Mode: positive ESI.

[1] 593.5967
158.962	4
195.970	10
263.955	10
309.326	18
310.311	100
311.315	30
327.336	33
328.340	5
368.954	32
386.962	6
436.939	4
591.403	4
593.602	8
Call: [M+H]+ of C38H76N2O2; probably CCCCCCCCCCCCCCCCCC(=O)NCCNC(=O)CCCCCCCCCCCCCCCCC or a near isomer. Likely class: Fatty Acyls. RT = 12.0 min.
Peak assignments: 309.326 = C20H41N2+ | 310.311 = C20H40NO+ | 327.336 = C20H43N2O+ | 593.602 = C38H77N2O2+ (precursor)
Ranked candidates for C38H76N2O2 [M+H]+: CCCCCCCCCCCCCCCCCC(=O)NCCNC(=O)CCCCCCCCCCCCCCCCC: 0.74 | none of these: 0.26

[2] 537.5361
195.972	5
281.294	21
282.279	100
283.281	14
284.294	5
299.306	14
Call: [M+H]+ of C34H68N2O2; a weak lead is N-[2-(hexadecanoylamino)ethyl]hexadecanamide, CCCCCCCCCCCCCCCC(=O)NCCNC(=O)CCCCCCCCCCCCCCC or something close to it. Likely class: Fatty Acyls. RT = 12.1 min.
Peak assignments: 281.294 = C18H37N2+ | 282.279 = C18H36NO+ | 284.294 = C18H38NO+ | 299.306 = C18H39N2O+
Ranked candidates for C34H68N2O2 [M+H]+: N-[2-(hexadecanoylamino)ethyl]hexadecanamide, CCCCCCCCCCCCCCCC(=O)NCCNC(=O)CCCCCCCCCCCCCCC: 0.68 | none of these: 0.32

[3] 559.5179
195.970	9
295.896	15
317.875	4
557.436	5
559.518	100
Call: Likely inorganic or metal-containing ion. RT = 12.5 min

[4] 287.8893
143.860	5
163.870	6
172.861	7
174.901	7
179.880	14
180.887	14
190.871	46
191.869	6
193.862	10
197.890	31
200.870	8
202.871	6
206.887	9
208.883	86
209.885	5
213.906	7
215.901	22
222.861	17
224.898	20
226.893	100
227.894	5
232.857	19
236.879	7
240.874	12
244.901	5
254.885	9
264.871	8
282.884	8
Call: Likely inorganic or metal-containing ion. RT = 13.3 min

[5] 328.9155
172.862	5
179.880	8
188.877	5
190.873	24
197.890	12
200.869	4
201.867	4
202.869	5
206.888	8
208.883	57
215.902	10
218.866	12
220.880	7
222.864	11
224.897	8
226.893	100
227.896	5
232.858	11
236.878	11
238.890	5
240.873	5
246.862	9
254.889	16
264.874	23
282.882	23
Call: Likely inorganic or metal-containing ion. RT = 13.3 min

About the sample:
MS platform: maXis
Method: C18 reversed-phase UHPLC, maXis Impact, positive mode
Run type: blank
Title: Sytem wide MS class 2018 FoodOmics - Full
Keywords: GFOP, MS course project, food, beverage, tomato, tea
